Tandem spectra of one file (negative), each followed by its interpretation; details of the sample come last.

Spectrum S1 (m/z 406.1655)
58.030 (15, C2H4NO-), 74.025 (25, C2H4NO2-), 86.025 (13, C3H4NO2-), 99.056 (25, C4H7N2O-), 128.036 (69, C5H6NO3-), 133.070 (18, C6H13OS-), 135.056 (7, C7H7N2O-), 143.046 (100, C5H7N2O3-), 146.046 (10, C5H8NO4-), 153.067 (7, C7H9N2O2-), 167.083 (6, C8H11N2O2-), 179.046 (24, C8H7N2O3-), 210.088 (18, C9H12N3O3-), 254.078 (48, C10H12N3O5-), 272.089 (57, C10H14N3O6-), 277.122 (6, C11H21N2O4S-), 388.155 (13, C16H26N3O6S- loss of H2O), 406.165 (81, C16H28N3O7S- precursor)
Call: Tentatively CCCCCC(O)SCC(NC(=O)CCC(N)C(=O)O)C(=O)NCC(=O)O or a related isomer (C16H29N3O7S, [M-H]-). Likely class: Carboxylic acids and derivatives. Confidence 0.52. Energy setting: 27.5.

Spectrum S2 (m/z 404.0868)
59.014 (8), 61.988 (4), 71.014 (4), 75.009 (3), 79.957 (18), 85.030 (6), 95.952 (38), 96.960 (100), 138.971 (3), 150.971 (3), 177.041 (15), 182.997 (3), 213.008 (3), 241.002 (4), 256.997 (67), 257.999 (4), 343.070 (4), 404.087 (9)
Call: Small ions: 85.030 C4H5O2-, 59.014 C2H3O2-. Energy setting: 27.5.

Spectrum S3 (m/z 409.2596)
73.030 (3), 131.035 (4, C5H7O4-), 277.217 (100, C18H29O2-), 278.220 (10)
Call: Ion C23H37O6-, likely [M-H]- of C23H38O6; structure open. Confidence 0.85. Energy setting: 27.5.

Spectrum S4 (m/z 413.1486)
59.014 (31, C2H3O2-), 61.988 (4), 71.014 (3), 79.957 (4), 80.965 (2), 85.030 (2), 95.952 (3), 96.960 (100, HO4S-), 99.045 (2), 101.024 (2), 138.971 (3), 150.971 (2), 241.002 (5, C6H9O8S-), 281.140 (3), 413.148 (90, C16H29O10S- precursor)
Call: Ion C16H29O10S-, likely [M-H]- of C16H30O10S; structure open. Confidence 0.77. Energy setting: 27.5.

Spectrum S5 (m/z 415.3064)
59.014 (100, C2H3O2-), 85.029 (2)
Call: Ion C23H43O6-, likely [M-H]- of C23H44O6; structure open. Confidence 0.73. Energy setting: 27.5.

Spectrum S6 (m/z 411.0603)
79.957 (6), 80.965 (2), 95.952 (3), 96.960 (100, HO4S-), 125.025 (5, C6H5O3-), 138.971 (7, C2H3O5S-), 169.014 (8, C7H5O5-), 241.002 (34, C6H9O8S-), 411.060 (24, C14H19O12S- precursor)
Call: Ion C14H19O12S-, likely [M-H]- of C14H20O12S; structure open. Confidence 0.72. Energy setting: 27.5.

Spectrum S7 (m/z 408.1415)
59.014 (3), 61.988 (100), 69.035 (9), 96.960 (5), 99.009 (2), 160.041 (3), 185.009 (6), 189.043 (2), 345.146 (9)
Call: Small ions: 69.035 C4H5O-. Formula candidates: C18H22N3O8- (91% of fragment height). Energy setting: 27.5.

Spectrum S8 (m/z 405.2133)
57.035 (11, C3H5O-), 59.014 (96, C2H3O2-), 71.014 (65, C3H3O2-), 72.993 (6, C2HO3-), 85.030 (17, C4H5O2-), 89.025 (69, C3H5O3-), 96.960 (100), 101.025 (43, C4H5O3-), 113.025 (27, C5H5O3-), 119.035 (33, C4H7O4-), 143.035 (6, C6H7O4-), 161.046 (14, C6H9O5-), 175.025 (10, C6H7O6-), 179.057 (10, C6H11O6-), 183.103 (11, C10H15O3-), 241.003 (10), 243.160 (12, C13H23O4-), 405.213 (58, C19H33O9- precursor)
Call: Ion C19H33O9-, likely [M-H]- of C19H34O9; structure open. Confidence 0.93. Energy setting: 27.5.

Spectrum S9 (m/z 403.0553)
59.014 (15, C2H3O2-), 61.988 (3), 71.014 (3), 79.957 (4), 80.965 (2), 85.030 (24, C4H5O2-), 96.960 (89, HO4S-), 101.024 (3), 103.004 (9, C3H3O4-), 147.030 (4, C5H7O5-), 164.986 (4), 191.020 (9, C6H7O7-), 241.002 (5, C6H9O8S-), 317.055 (100, C9H17O10S- loss of C3H2O3), 318.058 (6), 359.065 (42, C11H19O11S- loss of CO2), 360.069 (3), 403.054 (37, C12H19O13S- precursor)
Call: Tentative composition C12H19O13S-. Confidence 0.59. Energy setting: 27.5.
Ranked candidates for C12H20O13S [M-H]-: O=S(=O)(O)OC1C2COC1C(O)C(OC1C(O)C(O)OC(CO)C1O)O2: 19%; O=S(=O)(O)OC1C(CO)OC(OC2C3COC2C(O)C(O)O3)C(O)C1O: 12%; O=S(=O)(O)OC1C(OC2C(O)C(O)OC(CO)C2O)OC2COC1C2O: 6%; O=CC(O)C1OCC(O)C1OC1OC(CO)C(OS(=O)(=O)O)C(O)C1O: 4%; something else: 59%

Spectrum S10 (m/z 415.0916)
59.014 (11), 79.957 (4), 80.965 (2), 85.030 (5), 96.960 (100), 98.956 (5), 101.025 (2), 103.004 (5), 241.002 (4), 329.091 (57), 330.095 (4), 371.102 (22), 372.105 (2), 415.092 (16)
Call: Precursor loses CO2 to 371.102. Small ions: 59.014 C2H3O2-. Formula candidates: C15H19N4O8S- (84% of fragment height); C14H23O12S- (93% of fragment height). Energy setting: 27.5.

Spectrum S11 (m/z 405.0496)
71.014 (2), 79.957 (3), 80.965 (2), 85.030 (2), 96.960 (100, HO4S-), 119.050 (4, C8H7O-), 138.971 (7, C2H3O5S-), 163.040 (3), 241.002 (26, C6H9O8S-), 405.050 (60, C15H17O11S- precursor)
Call: Ion C15H17O11S-, likely [M-H]- of C15H18O11S; structure open. Confidence 0.70. Energy setting: 27.5.

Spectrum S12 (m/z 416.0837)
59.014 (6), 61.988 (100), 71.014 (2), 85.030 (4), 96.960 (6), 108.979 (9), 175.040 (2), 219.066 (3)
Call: Formula candidates: C17H22NO7S2- (100% of fragment height). Under C17H22NO7S2-: fragments: 96.960 HO4S-, 59.014 C2H3O2-. Energy setting: 27.5.

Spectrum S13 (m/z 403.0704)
59.014 (5, C2H3O2-), 71.014 (2), 79.957 (4), 85.030 (4, C4H5O2-), 95.953 (2), 96.960 (100, HO4S-), 138.971 (4, C2H3O5S-), 241.002 (10, C6H9O8S-), 403.070 (58, C16H19O10S- precursor)
Call: Ion C16H19O10S-, likely [M-H]- of C16H20O10S; structure open. Confidence 0.79. Energy setting: 27.5.

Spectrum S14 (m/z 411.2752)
59.014 (100, C2H3O2-)
Call: Tentative composition C23H39O6-. Confidence 0.56. Energy setting: 27.5.

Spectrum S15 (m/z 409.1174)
71.014 (2), 79.957 (3), 80.965 (4), 96.960 (100, HO4S-), 138.971 (11, C2H3O5S-), 222.992 (2), 241.002 (67, C6H9O8S-), 242.005 (3), 409.117 (30, C16H25O10S- precursor)
Call: Ion C16H25O10S-, likely [M-H]- of C16H26O10S; structure open. Confidence 0.86. Energy setting: 27.5.

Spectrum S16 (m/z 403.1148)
59.014 (21, C2H3O2-), 95.952 (14), 96.960 (59), 132.046 (16, C8H6NO-), 160.041 (10, C9H6NO2-), 176.036 (10, C9H6NO3-), 190.051 (15, C10H8NO3-), 224.095 (10, C14H12N2O-•), 239.119 (23, C15H15N2O-), 241.097 (11), 253.062 (17, C14H9N2O3-), 256.997 (12), 268.085 (11, C15H12N2O3-•), 283.109 (60, C16H15N2O3-), 309.088 (20, C17H13N2O4- loss of C2H6O4), 327.099 (48, C17H15N2O5- loss of C2H4O3), 371.088 (53, C18H15N2O7- loss of CH4O), 403.114 (100, C19H19N2O8- precursor)
Call: Ion C19H19N2O8-, likely [M-H]- of C19H20N2O8; structure open. Confidence 0.89. Energy setting: 27.5.

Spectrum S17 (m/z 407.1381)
59.014 (4, C2H3O2-), 61.988 (2), 71.014 (4, C3H3O2-), 79.957 (28), 80.965 (2), 85.030 (3, C4H5O2-), 95.952 (45), 96.960 (76, HO4S-), 138.971 (4, C2H3O5S-), 150.971 (12, C3H3O5S-), 151.979 (7), 177.041 (3), 222.992 (3), 241.002 (8, C6H9O8S-), 256.998 (3, C6H9O9S-), 407.138 (100, C17H27O9S- precursor)
Call: Tentative composition C17H27O9S-. Confidence 0.67. Energy setting: 27.5.
Ranked candidates for C17H28O9S [M-H]-: Cc1ccc(OCCOCCOCCOCCOCCOS(=O)(=O)O)cc1: 16%; something else: 84%

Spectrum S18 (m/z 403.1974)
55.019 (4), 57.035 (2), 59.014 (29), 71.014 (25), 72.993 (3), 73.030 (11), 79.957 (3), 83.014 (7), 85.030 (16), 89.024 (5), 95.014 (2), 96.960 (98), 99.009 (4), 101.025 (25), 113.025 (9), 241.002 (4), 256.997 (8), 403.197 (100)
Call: Small ions: 113.025 C5H5O3-, 101.025 C4H5O3-, 89.024 C3H5O3-, 85.030 C4H5O2-, 83.014 C4H3O2-, 73.030 C3H5O2-, 71.014 C3H3O2-, 59.014 C2H3O2-. Energy setting: 27.5.

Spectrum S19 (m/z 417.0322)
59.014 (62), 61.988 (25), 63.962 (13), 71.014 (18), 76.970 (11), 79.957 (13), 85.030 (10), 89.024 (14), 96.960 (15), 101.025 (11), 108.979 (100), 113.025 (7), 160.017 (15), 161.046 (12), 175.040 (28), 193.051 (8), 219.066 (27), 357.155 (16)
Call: Small ions: 161.046 C6H9O5-, 113.025 C5H5O3-, 101.025 C4H5O3-, 89.024 C3H5O3-, 85.030 C4H5O2-, 71.014 C3H3O2-, 59.014 C2H3O2-. Formula candidates: C17H13N4O5S2- (95% of fragment height). Energy setting: 27.5.

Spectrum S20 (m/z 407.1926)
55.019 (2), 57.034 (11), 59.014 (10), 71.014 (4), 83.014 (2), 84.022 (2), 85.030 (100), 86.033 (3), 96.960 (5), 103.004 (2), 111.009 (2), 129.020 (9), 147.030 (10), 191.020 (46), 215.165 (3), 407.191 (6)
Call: Small ions: 147.030 C5H7O5-, 129.020 C5H5O4-, 85.030 C4H5O2-, 59.014 C2H3O2-, 57.034 C3H5O-. Energy setting: 27.5.

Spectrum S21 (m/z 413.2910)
59.014 (100, C2H3O2-)
Call: Tentative composition C23H41O6-. Confidence 0.63. Energy setting: 27.5.

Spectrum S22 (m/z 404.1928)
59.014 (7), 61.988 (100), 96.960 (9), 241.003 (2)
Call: Formula candidates: C19H34NO4S2- (93% of fragment height); C18H30NO9- (74% of fragment height). Under C19H34NO4S2-: peaks explained: 96.960 HO4S-, 59.014 C2H3O2-. Energy setting: 27.5.

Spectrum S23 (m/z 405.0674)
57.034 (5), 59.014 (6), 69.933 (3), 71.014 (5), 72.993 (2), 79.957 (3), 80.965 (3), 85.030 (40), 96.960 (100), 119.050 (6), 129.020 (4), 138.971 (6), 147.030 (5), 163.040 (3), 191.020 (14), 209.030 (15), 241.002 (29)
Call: Small ions: 85.030 C4H5O2-, 59.014 C2H3O2-. Formula candidates: C16H21O8S2- (97% of fragment height). Energy setting: 27.5.

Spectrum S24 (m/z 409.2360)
78.959 (66, O3P-), 96.970 (5, H2O4P-), 152.996 (100, C3H6O5P-), 171.007 (3), 255.232 (2), 277.217 (8, C18H29O2-), 409.236 (20, C19H38O7P- precursor)
Call: Probably LPA 16:0, C19H39O7P, as [M-H]-. Confidence 0.84. Energy setting: 27.5.

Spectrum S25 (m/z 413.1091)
59.014 (22, C2H3O2-), 71.014 (25, C3H3O2-), 75.009 (14, C2H3O3-), 85.030 (27, C4H5O2-), 87.009 (11, C3H3O3-), 89.025 (8, C3H5O3-), 96.960 (100), 99.009 (13, C4H3O3-), 113.025 (28, C5H5O3-), 119.050 (36, C8H7O-), 134.037 (9), 145.030 (16, C9H5O2-), 163.040 (33, C9H7O3-), 193.051 (13, C10H9O4-), 249.062 (19, C9H13O8-), 267.072 (94, C9H15O9-), 327.075 (9), 413.108 (51, C18H21O11- precursor)
Call: Ion C18H21O11-, likely [M-H]- of C18H22O11; structure open. Confidence 0.96. Energy setting: 27.5.
Ranked candidates for C18H22O11 [M-H]-: O=C(C=Cc1ccc(O)cc1)OCC(O)COC1OC(C(=O)O)C(O)C(O)C1O (in silico): 10%; O=C(C=Cc1ccc(O)cc1)OCC(CO)OC1OC(C(=O)O)C(O)C(O)C1O (in silico): 3%; something else: 87%

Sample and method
Source given for the study: Pithecellobium dulce
Acquired on: Q Exactive
Dataset: Reference metabolome of Pithecellobium dulce, several tissues, redundant spectra removed
